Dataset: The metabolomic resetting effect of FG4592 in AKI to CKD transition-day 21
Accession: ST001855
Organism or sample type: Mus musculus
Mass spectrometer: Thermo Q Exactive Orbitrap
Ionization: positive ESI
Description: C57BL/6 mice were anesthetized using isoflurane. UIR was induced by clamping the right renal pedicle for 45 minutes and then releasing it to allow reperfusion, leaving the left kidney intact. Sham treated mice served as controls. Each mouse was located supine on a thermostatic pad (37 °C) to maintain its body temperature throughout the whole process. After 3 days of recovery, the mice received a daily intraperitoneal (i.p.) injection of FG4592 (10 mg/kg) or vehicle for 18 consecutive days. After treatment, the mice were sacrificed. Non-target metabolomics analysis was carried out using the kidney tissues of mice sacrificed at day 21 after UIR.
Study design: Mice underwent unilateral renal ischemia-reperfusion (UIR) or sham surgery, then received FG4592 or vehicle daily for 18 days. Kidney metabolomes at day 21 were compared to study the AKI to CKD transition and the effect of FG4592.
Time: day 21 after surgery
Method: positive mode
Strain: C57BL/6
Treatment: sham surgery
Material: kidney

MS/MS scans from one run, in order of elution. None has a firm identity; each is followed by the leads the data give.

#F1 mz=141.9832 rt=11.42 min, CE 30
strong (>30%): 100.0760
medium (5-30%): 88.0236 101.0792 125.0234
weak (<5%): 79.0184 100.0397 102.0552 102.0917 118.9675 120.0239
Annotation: No annotation. The spectrum may be mixed.

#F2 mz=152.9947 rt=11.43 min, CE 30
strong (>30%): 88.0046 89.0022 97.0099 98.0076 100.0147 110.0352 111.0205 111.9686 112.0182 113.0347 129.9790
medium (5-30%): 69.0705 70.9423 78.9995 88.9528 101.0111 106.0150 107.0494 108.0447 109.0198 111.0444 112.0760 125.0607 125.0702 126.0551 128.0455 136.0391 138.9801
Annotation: Unknown. The spectrum may be mixed.

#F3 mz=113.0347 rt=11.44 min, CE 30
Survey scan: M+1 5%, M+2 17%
strong (>30%): 113.0348 [C4H5N2O2+ precursor]
medium (5-30%): 68.0501 70.0294 [C3H4NO+ loss of HNCO] 96.0084 [C4H2NO2+ loss of NH3]
weak (<5%): 55.0550 56.0502 67.0550 69.0342 69.0705 70.0658 70.0739 71.0498 72.0450 72.0814 72.9376 79.0548 84.0811 86.0605 86.0718 89.0022 91.0014 91.0578 95.0243 [C4H3N2O+ loss of H2O] 95.0607 96.0447 96.0811 98.0075 99.0064
Annotation: [M+H]+ of C4H4N2O2; a weak lead is Uracil, O=c1cc[nH]c(=O)[nH]1 or something close to it.
Possible structures for C4H4N2O2 [M+H]+ (probability): Uracil, O=c1cc[nH]c(=O)[nH]1, p=0.37; other, p=0.63

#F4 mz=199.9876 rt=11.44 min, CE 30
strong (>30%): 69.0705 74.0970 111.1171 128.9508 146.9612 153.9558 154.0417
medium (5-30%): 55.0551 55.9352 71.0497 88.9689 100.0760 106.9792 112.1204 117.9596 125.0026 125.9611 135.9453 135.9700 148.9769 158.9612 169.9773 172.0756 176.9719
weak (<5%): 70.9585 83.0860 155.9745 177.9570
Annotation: Probably not a sample metabolite as such: iron adduct ion, FeC5H8N2O3+. The spectrum may be mixed.

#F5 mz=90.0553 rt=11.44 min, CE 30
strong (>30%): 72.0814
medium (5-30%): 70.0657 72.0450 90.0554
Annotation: Ion formula C3H8NO2+; adduct and structure open. Much of the strong signal is not assigned to this ion. The spectrum may be mixed.

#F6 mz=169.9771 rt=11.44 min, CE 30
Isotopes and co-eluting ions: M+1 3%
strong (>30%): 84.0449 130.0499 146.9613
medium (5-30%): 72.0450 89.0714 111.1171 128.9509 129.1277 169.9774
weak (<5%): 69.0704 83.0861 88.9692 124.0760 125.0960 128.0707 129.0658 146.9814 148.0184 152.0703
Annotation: Probably not a sample metabolite as such: iron adduct ion, FeC4H6N2O2+.

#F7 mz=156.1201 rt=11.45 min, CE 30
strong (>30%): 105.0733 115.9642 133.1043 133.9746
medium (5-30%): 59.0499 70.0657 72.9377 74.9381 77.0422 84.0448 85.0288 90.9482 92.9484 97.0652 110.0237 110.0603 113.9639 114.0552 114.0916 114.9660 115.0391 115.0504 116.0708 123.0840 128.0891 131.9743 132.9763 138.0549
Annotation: Unknown. The spectrum may be mixed.

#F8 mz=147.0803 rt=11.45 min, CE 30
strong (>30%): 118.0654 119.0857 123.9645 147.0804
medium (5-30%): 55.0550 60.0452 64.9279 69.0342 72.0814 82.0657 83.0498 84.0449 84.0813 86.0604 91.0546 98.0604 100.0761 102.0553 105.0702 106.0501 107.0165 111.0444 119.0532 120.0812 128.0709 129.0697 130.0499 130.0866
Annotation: Mass differences fit CO to 119.0857. Low-mass fragments fit 129.0697 C10H9+, 119.0857 C9H11+, 118.0654 C8H8N+, 105.0702 C8H9+, 91.0546 C7H7+, 84.0813 C5H10N+, 83.0498 C5H7O+, 72.0814 C4H10N+, 69.0342 C4H5O+. Often a marker: 91.0546 (benzyl or tropylium), 84.0813 (lysine or pipecolate immonium); isomers are possible. The spectrum may be mixed.

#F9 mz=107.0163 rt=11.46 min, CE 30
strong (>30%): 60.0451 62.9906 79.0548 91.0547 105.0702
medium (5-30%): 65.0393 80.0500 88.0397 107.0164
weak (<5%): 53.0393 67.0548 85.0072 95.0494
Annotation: No annotation. The spectrum may be mixed.

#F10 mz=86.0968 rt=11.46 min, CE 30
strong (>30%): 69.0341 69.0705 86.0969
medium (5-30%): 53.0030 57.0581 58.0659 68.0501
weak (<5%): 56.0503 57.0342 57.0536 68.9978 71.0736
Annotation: C5H12N+; most likely C5H11N as [M+H]+. No structure assigned.

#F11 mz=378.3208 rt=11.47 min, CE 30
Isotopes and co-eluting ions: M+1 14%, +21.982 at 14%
strong (>30%): 272.2583 [C16H34NO2+] 316.2845 [C18H38NO3+ loss of C2H6O2] 378.3212 [C20H44NO5+ precursor]
medium (5-30%): 273.2618
weak (<5%): 132.1019 146.1173 317.2879
Annotation: [M+H]+ of C20H43NO5; probably CCCCCCCCCCN(CCOCCO)CCOCCOCCO or a near isomer. Class: Organonitrogen compounds.
Possible structures for C20H43NO5 [M+H]+ (probability): CCCCCCCCCCN(CCOCCO)CCOCCOCCO, p=0.72; other, p=0.28

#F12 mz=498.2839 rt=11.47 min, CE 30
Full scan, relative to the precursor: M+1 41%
strong (>30%): 184.0733 [C5H15NO4P+] 185.0770 313.2733 [C19H37O3+]
medium (5-30%): 88.0398 [C3H6NO2+] 106.0503 [C3H8NO3+] 155.0103 [C3H8O5P+] 186.0786 314.2767
weak (<5%): 71.0862 85.1017 86.0970 [C5H12N+] 104.1074 140.1430 173.0212 [C3H10O6P+] 184.1693 [C11H22NO+] 239.2369 326.2680
Annotation: Tentatively the lipid LPS 16:0 (C22H44NO9P, [M+H]+).

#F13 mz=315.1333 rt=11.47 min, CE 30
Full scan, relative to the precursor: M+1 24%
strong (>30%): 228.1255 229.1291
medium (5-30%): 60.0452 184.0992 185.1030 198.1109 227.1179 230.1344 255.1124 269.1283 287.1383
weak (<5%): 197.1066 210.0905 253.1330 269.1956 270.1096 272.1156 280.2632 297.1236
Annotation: Ion formula C17H19N2O4+; adduct and structure open. A better scan would help confirm this.

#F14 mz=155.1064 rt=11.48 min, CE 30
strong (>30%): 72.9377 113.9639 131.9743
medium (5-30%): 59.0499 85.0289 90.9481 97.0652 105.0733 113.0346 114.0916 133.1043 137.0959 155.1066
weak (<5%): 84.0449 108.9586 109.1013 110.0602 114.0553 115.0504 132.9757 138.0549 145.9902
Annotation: C9H15O2+; most likely C9H14O2 as [M+H]+. No structure assigned. Much of the strong signal is not assigned to this ion. The spectrum may be mixed.

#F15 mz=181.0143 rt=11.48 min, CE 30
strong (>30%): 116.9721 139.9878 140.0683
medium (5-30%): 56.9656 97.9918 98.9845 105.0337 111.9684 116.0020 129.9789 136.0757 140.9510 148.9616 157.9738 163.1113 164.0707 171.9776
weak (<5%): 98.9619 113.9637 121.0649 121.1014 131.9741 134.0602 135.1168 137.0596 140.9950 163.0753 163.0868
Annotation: Probably not a sample metabolite as such: nickel adduct ion, NiC6H9N3+. The spectrum may be mixed.
